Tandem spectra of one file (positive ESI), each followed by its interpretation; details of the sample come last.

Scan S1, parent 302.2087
> 86.094, 51
> 116.070, 19 "C5H10NO2+"
> 120.082, 19
> 129.101, 19 "C6H13N2O+"
> 130.063, 6
> 130.087, 6 "C6H12NO2+"
> 132.101, 39 "C6H14NO2+"
> 137.053, 6
> 143.117, 83 "C7H15N2O+"
> 144.085, 6
> 171.113, 100 "C8H15N2O2+"
> 173.984, 5
> 185.156, 6
> 202.090, 7
> 209.112, 7
> 221.166, 7 "C13H21N2O+ loss of CH7NO3"
> 226.084, 6
> 243.115, 14
> 255.114, 7
> 263.128, 6
> 264.171, 5
> 283.110, 10
> 283.209, 5
> 285.086, 5
> 285.124, 8
> 287.177, 6
> 300.088, 5
> 300.107, 7
Annotation: Tentative composition C14H28N3O4+. This scan alone may not settle the call. Confidence 0.75. Observed at 165 s.
Ranked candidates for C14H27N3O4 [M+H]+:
  0.13 Gly-Leu-Leu, CC(C)CC(NC(=O)C(CC(C)C)NC(=O)CN)C(=O)O
  0.07 Gly-Ile-Leu, CCC(C)C(NC(=O)CN)C(=O)NC(CC(C)C)C(=O)O
  0.05 Gly-Leu-Ile, CCC(C)C(NC(=O)C(CC(C)C)NC(=O)CN)C(=O)O
  0.04 Gly-Ile-Ile, CCC(C)C(NC(=O)C(NC(=O)CN)C(C)CC)C(=O)O
  0.04 CC(C)CC(N)C(=O)NCC(=O)NC(CC(C)C)C(=O)O
  0.67 other

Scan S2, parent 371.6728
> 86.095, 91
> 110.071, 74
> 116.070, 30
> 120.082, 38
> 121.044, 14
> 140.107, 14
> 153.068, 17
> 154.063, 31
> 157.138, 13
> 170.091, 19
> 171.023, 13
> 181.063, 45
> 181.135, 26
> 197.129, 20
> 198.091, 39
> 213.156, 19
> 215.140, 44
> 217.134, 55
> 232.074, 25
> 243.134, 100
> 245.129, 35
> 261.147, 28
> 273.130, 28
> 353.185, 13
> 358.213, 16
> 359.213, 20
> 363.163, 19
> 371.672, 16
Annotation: Fragments with one fitting formula: 116.070 C5H10NO2+. Observed at 167 s.

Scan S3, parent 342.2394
> 84.079, 7
> 86.095, 68
> 104.050, 6 "C7H6N+"
> 116.068, 12
> 134.096, 16 "C9H12N+"
> 141.102, 8 "C7H13N2O+"
> 157.134, 8 "C8H17N2O+"
> 159.094, 6
> 183.133, 6
> 183.150, 13 "C10H19N2O+"
> 185.165, 37 "C10H21N2O+"
> 187.147, 6 "C14H19+"
> 199.112, 8 "C14H15O+"
> 199.141, 7
> 199.181, 7 "C11H23N2O+"
> 200.117, 6
> 211.142, 22 "C11H19N2O2+"
> 213.159, 65 "C11H21N2O2+"
> 215.143, 7 "C15H19O+"
> 227.178, 19
> 228.184, 9
> 229.157, 100 "C14H19N3+•"
> 230.165, 8 "C14H20N3+"
> 233.152, 9
> 261.152, 7
> 328.141, 9
> 340.187, 35
> 342.240, 87 "C17H32N3O4+ (precursor)"
Annotation: [M+H]+ of C17H31N3O4; a weak lead is diprotin A, CCC(C)C(N)C(=O)N1CCCC1C(=O)NC(C(=O)O)C(C)CC or something close to it. Class: Carboxylic acids and derivatives. Confidence 0.58. Observed at 167 s.
Ranked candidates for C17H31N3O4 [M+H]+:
  0.15 diprotin A, CCC(C)C(N)C(=O)N1CCCC1C(=O)NC(C(=O)O)C(C)CC
  0.85 other

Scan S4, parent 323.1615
> 86.096, 4
> 110.071, 2
> 116.072, 4
> 120.079, 3
> 124.074, 10
> 129.071, 1
> 130.086, 1
> 132.103, 1
> 136.075, 14 "C8H10NO+"
> 146.060, 1
> 156.075, 1
> 164.070, 40 "C9H10NO2+"
> 165.070, 3
> 166.086, 2
> 181.135, 1
> 182.081, 100 "C9H12NO3+"
> 183.084, 10
> 184.090, 1
> 213.149, 2
> 244.114, 1
> 262.128, 3
> 263.176, 2
> 289.153, 2
> 294.801, 2
> 303.193, 1
> 308.125, 1
> 321.129, 1
> 321.182, 2
Annotation: Tentative composition C16H23N2O5+. Confidence 0.51. Observed at 167 s.

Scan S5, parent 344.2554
> 84.044, 24 "C4H6NO+"
> 86.096, 82 "C5H12N+"
> 87.101, 10
> 116.070, 10 "C5H10NO2+"
> 120.081, 13 "C8H10N+"
> 132.104, 9
> 136.076, 9 "C8H10NO+"
> 138.054, 8 "C7H8NO2+"
> 183.151, 8
> 185.167, 46
> 187.146, 20
> 197.130, 7
> 199.144, 14 "C10H19N2O2+"
> 211.146, 38
> 213.161, 85 "C11H21N2O2+"
> 214.167, 17
> 225.084, 8
> 227.141, 12
> 227.174, 12 "C12H23N2O2+"
> 229.157, 73 "C14H19N3+•"
> 231.170, 11 "C11H23N2O3+"
> 245.184, 13
> 261.135, 8
> 279.135, 9
> 297.145, 9
> 342.162, 11
> 342.241, 100
> 344.256, 30 "C17H34N3O4+ (precursor)"
Annotation: C17H34N3O4+; most likely C17H33N3O4 as [M+H]+. No structure assigned. Confidence 0.95. Observed at 168 s.

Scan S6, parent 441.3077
> 86.095, 8
> 114.087, 4
> 116.070, 15 "C5H10NO2+"
> 120.079, 8
> 129.103, 8 "C6H13N2O+"
> 136.075, 4 "C8H10NO+"
> 168.136, 3
> 171.113, 4 "C8H15N2O2+"
> 185.165, 15 "C10H21N2O+"
> 187.146, 4
> 195.150, 14 "C11H19N2O+"
> 196.100, 4 "C13H12N2+•"
> 196.134, 6 "C11H18NO2+"
> 199.182, 5
> 213.124, 5 "C10H17N2O3+"
> 213.161, 10 "C11H21N2O2+"
> 215.139, 9 "C10H19N2O3+"
> 227.172, 3
> 229.154, 15 "C11H21N2O3+"
> 230.116, 9
> 231.113, 3 "C13H15N2O2+"
> 298.249, 16 "C16H32N3O2+"
> 326.247, 26
> 327.249, 4
> 403.247, 5
> 439.200, 7
> 439.265, 8
> 441.310, 100 "C22H41N4O5+ (precursor)"
Annotation: C22H41N4O5+; most likely C22H40N4O5 as [M+H]+. No structure assigned. This scan alone may not settle the call. Confidence 0.88. Observed at 169 s.

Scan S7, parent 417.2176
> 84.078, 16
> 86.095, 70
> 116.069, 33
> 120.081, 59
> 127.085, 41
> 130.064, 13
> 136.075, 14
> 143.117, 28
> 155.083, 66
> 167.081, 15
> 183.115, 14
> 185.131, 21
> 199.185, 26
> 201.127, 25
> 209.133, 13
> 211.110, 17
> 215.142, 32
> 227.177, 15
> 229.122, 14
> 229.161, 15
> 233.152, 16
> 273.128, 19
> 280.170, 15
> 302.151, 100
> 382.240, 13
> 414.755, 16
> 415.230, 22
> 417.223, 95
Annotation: Fragments with one fitting formula: 120.081 C8H10N+. Possible markers: 120.081 (phenylalanine immonium). Observed at 169 s.

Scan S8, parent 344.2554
> 86.096, 52 "C5H12N+"
> 116.071, 5 "C5H10NO2+"
> 120.080, 3
> 129.103, 5 "C6H13N2O+"
> 132.101, 7
> 160.131, 4
> 183.109, 3
> 183.148, 7 "C10H19N2O+"
> 185.165, 61 "C10H21N2O+"
> 186.166, 4
> 199.144, 3
> 211.143, 12 "C11H19N2O2+"
> 212.151, 3
> 213.160, 100 "C11H21N2O2+"
> 214.165, 21
> 227.134, 5
> 227.183, 8
> 228.141, 4
> 229.154, 12 "C11H21N2O3+"
> 231.171, 12 "C11H23N2O3+"
> 232.159, 3
> 245.186, 9 "C12H25N2O3+ loss of C5H9NO"
> 246.190, 3
> 261.143, 5
> 326.246, 3
> 342.164, 9
> 342.239, 30
> 344.255, 44 "C17H34N3O4+ (precursor)"
Annotation: [M+H]+ of C17H33N3O4; a weak lead is Ile-Val-Leu, CCC(C)C(N)C(=O)NC(C(=O)NC(CC(C)C)C(=O)O)C(C)C or something close to it. Class: Polypeptides. Confidence 0.50. Observed at 170 s.

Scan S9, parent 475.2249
> 86.095, 15
> 101.070, 4
> 116.071, 5 "C5H10NO2+"
> 120.075, 5
> 126.053, 3
> 130.070, 4 "C6H12NS+"
> 136.077, 6 "C8H10NO+"
> 171.078, 20 "C10H9N3+•"
> 186.124, 4 "C8H16N3O2+"
> 187.108, 6 "C8H15N2O3+"
> 197.131, 5 "C15H17+"
> 201.123, 5 "C9H17N2O3+"
> 215.141, 12
> 219.080, 14
> 229.156, 100 "C14H19N3+•"
> 230.157, 7 "C12H24NOS+"
> 231.167, 3
> 243.134, 4 "C11H19N2O4+"
> 247.121, 4
> 251.148, 4
> 260.206, 3
> 422.265, 4
> 457.205, 4
> 472.185, 4
> 472.278, 8
> 473.269, 4
> 473.309, 5
> 475.221, 30 "C20H35N4O7S+ (precursor)"
Annotation: C20H35N4O7S+; most likely C20H34N4O7S as [M+H]+. No structure assigned. This scan alone may not settle the call. Confidence 0.91. Observed at 170 s.
Ranked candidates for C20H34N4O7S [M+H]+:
  0.08 CCC(C)C(NC(=O)C1CCCN1C(=O)C(CCSC)NC(=O)C(N)CC(=O)O)C(=O)O (in silico)
  0.03 CSCCC(NC(=O)C(N)CC(=O)O)C(=O)N1CCCC1C(=O)NC(CC(C)C)C(=O)O (in silico)
  0.89 other

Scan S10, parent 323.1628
> 86.096, 47 "C5H12N+"
> 87.104, 14
> 116.069, 16
> 120.081, 15 "C8H10N+"
> 124.076, 18 "C7H10NO+"
> 130.086, 20 "C6H12NO2+"
> 132.100, 13
> 136.075, 20 "C8H10NO+"
> 143.113, 23
> 147.113, 28 "C6H15N2O2+"
> 164.071, 65 "C9H10NO2+"
> 166.083, 18
> 177.091, 20 "C11H13O2+"
> 182.081, 100 "C9H12NO3+"
> 183.075, 16 "C8H11N2O3+"
> 209.128, 18 "C11H17N2O2+"
> 211.146, 12
> 213.138, 16 "C14H17N2+"
> 221.152, 11 "C14H21O2+"
> 251.167, 15
> 267.116, 11
> 269.187, 20
> 303.168, 14
> 309.176, 11
> 310.954, 11
> 313.195, 13
> 317.152, 11
> 321.136, 17
Annotation: Tentative composition C16H23N2O5+. This scan alone may not settle the call. Confidence 0.65. Observed at 170 s.

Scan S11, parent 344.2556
> 86.095, 71 "C5H12N+"
> 87.100, 7
> 116.070, 5 "C5H10NO2+"
> 126.092, 4 "C7H12NO+"
> 129.104, 7
> 132.103, 7 "C6H14NO2+"
> 136.078, 4
> 183.154, 8
> 185.166, 63 "C10H21N2O+"
> 186.171, 15
> 197.120, 4
> 199.180, 17 "C11H23N2O+"
> 211.145, 21 "C11H19N2O2+"
> 213.160, 100 "C11H21N2O2+"
> 214.165, 18
> 215.139, 5 "C10H19N2O3+"
> 227.142, 11
> 227.177, 23 "C12H23N2O2+"
> 229.147, 6
> 231.171, 17 "C11H23N2O3+"
> 245.187, 25 "C12H25N2O3+ loss of C5H9NO"
> 246.194, 5
> 279.135, 4
> 321.157, 5
> 342.174, 6
> 342.204, 9
> 342.244, 22
> 344.256, 53 "C17H34N3O4+ (precursor)"
Annotation: [M+H]+ of C17H33N3O4; a weak lead is Ile-Val-Leu, CCC(C)C(N)C(=O)NC(C(=O)NC(CC(C)C)C(=O)O)C(C)C or something close to it. Class: Polypeptides. Confidence 0.50. Observed at 171 s.

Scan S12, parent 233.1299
> 117.037, 21
> 132.081, 42 "C9H10N+"
> 133.081, 5
> 143.072, 22 "C10H9N+•"
> 144.080, 9 "C10H10N+ loss of C3H7NO2"
> 146.056, 5
> 157.084, 7
> 158.119, 6
> 159.092, 39 "C10H11N2+ loss of C3H6O2"
> 160.077, 5
> 160.097, 7
> 166.046, 6
> 174.093, 31 "C11H12NO+ loss of C2H5NO"
> 180.076, 7
> 184.095, 25
> 191.024, 5
> 192.004, 5
> 194.118, 6 "C11H16NO2+ loss of C2HN"
> 200.080, 6
> 204.868, 7
> 209.095, 6
> 213.111, 5
> 216.102, 100 "C13H14NO2+ loss of NH3"
> 217.056, 10
> 217.110, 6
> 218.118, 13
> 223.102, 7
> 233.128, 44 "C13H17N2O2+ (precursor)"
Annotation: Tentatively Tryptophan ethyl ester, CCOC(=O)C(N)Cc1c[nH]c2ccccc12 (C13H16N2O2, [M+H]+). Class: Carboxylic acids and derivatives. Confidence 0.62. Observed at 171 s.
Ranked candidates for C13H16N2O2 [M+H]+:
  0.62 Tryptophan ethyl ester, CCOC(=O)C(N)Cc1c[nH]c2ccccc12
  0.38 other

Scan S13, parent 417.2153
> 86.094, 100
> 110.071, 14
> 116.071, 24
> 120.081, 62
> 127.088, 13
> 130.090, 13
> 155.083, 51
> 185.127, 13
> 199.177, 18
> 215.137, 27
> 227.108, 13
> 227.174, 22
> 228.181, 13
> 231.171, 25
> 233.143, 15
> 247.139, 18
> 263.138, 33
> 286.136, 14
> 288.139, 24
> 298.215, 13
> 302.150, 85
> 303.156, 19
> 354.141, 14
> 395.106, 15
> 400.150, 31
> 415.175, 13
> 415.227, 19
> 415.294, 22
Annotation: Fragments with one fitting formula: 120.081 C8H10N+, 116.071 C5H10NO2+, 110.071 C5H8N3+. Possible markers: 120.081 (phenylalanine immonium). Observed at 171 s.

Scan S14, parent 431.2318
> 84.077, 6
> 86.094, 23
> 116.071, 22 "C5H10NO2+"
> 120.080, 37 "C8H10N+"
> 132.103, 7 "C6H14NO2+"
> 136.077, 10
> 141.103, 26
> 143.118, 8 "C7H15N2O+"
> 157.099, 7
> 159.092, 8 "C10H11N2+"
> 169.096, 47 "C8H13N2O2+"
> 171.112, 15 "C8H15N2O2+"
> 173.130, 7
> 187.109, 8 "C8H15N2O3+"
> 213.160, 16 "C11H21N2O2+"
> 215.147, 7
> 217.134, 9 "C13H17N2O+"
> 217.153, 12
> 229.160, 8 "C16H21O+"
> 243.132, 14 "C11H19N2O4+"
> 263.139, 16 "C14H19N2O3+"
> 299.170, 11 "C13H23N4O4+"
> 300.160, 14 "C18H22NO3+"
> 316.163, 41 "C17H22N3O3+"
> 317.174, 7
> 413.241, 6
> 429.281, 12
> 431.230, 100 "C22H31N4O5+ (precursor)"
Annotation: C22H31N4O5+; most likely C22H30N4O5 as [M+H]+. No structure assigned. Class: Polypeptides. This scan alone may not settle the call. Confidence 0.86. Observed at 172 s.
Ranked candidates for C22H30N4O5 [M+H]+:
  0.17 CC(N)C(=O)N1CCCC1C(=O)NC(Cc1ccccc1)C(=O)N1CCCC1C(=O)O (in silico)
  0.83 other

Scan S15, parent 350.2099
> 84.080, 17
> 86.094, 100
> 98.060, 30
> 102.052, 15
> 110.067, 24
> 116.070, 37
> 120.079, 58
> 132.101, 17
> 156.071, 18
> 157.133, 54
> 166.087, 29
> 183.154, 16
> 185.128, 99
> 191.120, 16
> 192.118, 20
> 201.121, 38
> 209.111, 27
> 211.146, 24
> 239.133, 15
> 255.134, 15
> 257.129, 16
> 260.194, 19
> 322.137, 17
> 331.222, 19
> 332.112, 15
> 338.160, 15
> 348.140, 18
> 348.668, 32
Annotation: Tentative composition C18H28N3O4+. Observed at 172 s.

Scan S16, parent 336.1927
> 86.097, 34 "C5H12N+"
> 97.098, 8
> 120.080, 39 "C8H10N+"
> 123.080, 8 "C8H11O+"
> 125.094, 6
> 133.033, 12
> 136.071, 7 "C3H10N3O3+"
> 143.117, 53 "C7H15N2O+"
> 144.120, 6
> 148.062, 8
> 157.140, 6
> 159.093, 9 "C10H11N2+"
> 166.088, 22
> 171.112, 53 "C8H15N2O2+"
> 172.097, 6 "C8H14NO3+"
> 194.152, 7
> 203.114, 7
> 205.099, 9
> 208.060, 11 "C10H10NO4+"
> 217.171, 7 "C14H21N2+"
> 222.155, 9
> 240.159, 37 "C13H22NO3+ loss of C4H4N2O"
> 241.169, 10 "C16H21N2+ loss of CH5NO4"
> 288.163, 34
> 289.164, 11
> 319.112, 25
> 334.169, 100
> 336.188, 25 "C17H26N3O4+ (precursor)"
Annotation: C17H26N3O4+; most likely C17H25N3O4 as [M+H]+. No structure assigned. Confidence 0.89. Observed at 172 s.

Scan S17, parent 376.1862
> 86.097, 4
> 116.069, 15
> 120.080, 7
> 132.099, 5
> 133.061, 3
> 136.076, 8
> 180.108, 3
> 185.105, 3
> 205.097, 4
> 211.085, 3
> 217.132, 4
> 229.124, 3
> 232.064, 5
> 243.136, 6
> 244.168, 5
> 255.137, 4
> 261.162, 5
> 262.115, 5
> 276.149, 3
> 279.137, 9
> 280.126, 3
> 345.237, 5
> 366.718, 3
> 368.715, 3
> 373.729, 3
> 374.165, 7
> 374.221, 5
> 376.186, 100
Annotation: Tentative composition C19H26N3O5+. This ion alone may not settle the call. Observed at 172 s.

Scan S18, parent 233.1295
> 105.070, 8 "C8H9+"
> 115.994, 6
> 116.062, 7
> 117.037, 30
> 117.881, 6
> 121.070, 5
> 122.030, 9
> 130.065, 20 "C9H8N+"
> 130.086, 6 "C6H12NO2+"
> 132.081, 14 "C9H10N+"
> 143.080, 7
> 146.060, 10 "C9H8NO+ loss of C4H9NO"
> 159.093, 15 "C10H11N2+ loss of C3H6O2"
> 161.102, 14
> 172.113, 7 "C12H14N+ loss of CH3NO2"
> 174.064, 7
> 175.122, 6 "C11H15N2+ loss of C2H2O2"
> 178.982, 6
> 184.095, 26
> 188.071, 6 "C11H10NO2+ loss of C2H7N"
> 215.133, 10
> 216.102, 100 "C13H14NO2+ loss of NH3"
> 217.107, 14
> 218.169, 8
> 219.761, 8
> 220.055, 8
> 228.091, 6
> 233.127, 24 "C13H17N2O2+ (precursor)"
Annotation: C13H17N2O2+; most likely C13H16N2O2 as [M+H]+. No structure assigned. Confidence 0.81. Observed at 173 s.
Ranked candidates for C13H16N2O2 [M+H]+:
  0.18 Tryptophan ethyl ester, CCOC(=O)C(N)Cc1c[nH]c2ccccc12
  0.82 other

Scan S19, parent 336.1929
> 86.094, 34
> 120.081, 100 "C8H10N+"
> 132.081, 13 "C9H10N+"
> 133.030, 16
> 136.078, 10
> 143.117, 64 "C7H15N2O+"
> 154.068, 12
> 159.093, 18 "C10H11N2+"
> 159.117, 22 "C12H15+"
> 166.087, 39 "C9H12NO2+"
> 167.092, 17
> 170.064, 11
> 171.113, 33 "C8H15N2O2+"
> 185.132, 13 "C14H17+"
> 204.129, 15
> 205.099, 14
> 208.064, 30
> 212.137, 10
> 221.097, 13 "C16H13O+"
> 222.150, 20 "C13H20NO2+"
> 240.161, 47 "C13H22NO3+ loss of C4H4N2O"
> 267.122, 11 "C12H17N3O4+•"
> 274.174, 11
> 277.084, 10
> 288.164, 26
> 321.138, 12
> 334.171, 40
> 336.194, 31 "C17H26N3O4+ (precursor)"
Annotation: Tentative composition C17H26N3O4+. Confidence 0.59. Observed at 173 s.
Ranked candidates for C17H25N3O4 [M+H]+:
  0.21 Gly-Leu-Phe, CC(C)CC(NC(=O)CN)C(=O)NC(Cc1ccccc1)C(=O)O
  0.09 Leu-Gly-Phe, CC(C)CC(N)C(=O)NCC(=O)NC(Cc1ccccc1)C(=O)O
  0.04 Gly-Ile-Phe, CCC(C)C(NC(=O)CN)C(=O)NC(Cc1ccccc1)C(=O)O
  0.04 Ile-Gly-Phe, CCC(C)C(N)C(=O)NCC(=O)NC(Cc1ccccc1)C(=O)O
  0.62 other

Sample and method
Organism or sample type: Mus musculus
Instrument: maXis
Preparation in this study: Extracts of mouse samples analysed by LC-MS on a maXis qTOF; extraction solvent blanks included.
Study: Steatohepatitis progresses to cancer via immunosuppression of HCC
